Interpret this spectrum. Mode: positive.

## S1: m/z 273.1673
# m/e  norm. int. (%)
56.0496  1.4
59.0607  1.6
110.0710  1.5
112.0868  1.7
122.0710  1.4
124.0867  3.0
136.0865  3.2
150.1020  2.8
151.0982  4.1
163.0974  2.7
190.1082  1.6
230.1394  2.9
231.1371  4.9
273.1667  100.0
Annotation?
Tentative composition C12H26NaO5+. This ion alone may not settle the call. Elutes at 641 s.

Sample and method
Source given for the study: built environment
Acquired on: Q Exactive
Sample metadata: material: plastic surface swab; setting: research building; method: C18 positive ESI Q Exactive Plus; extract: 50% ethanol; surface location: elevator_callButton
Study: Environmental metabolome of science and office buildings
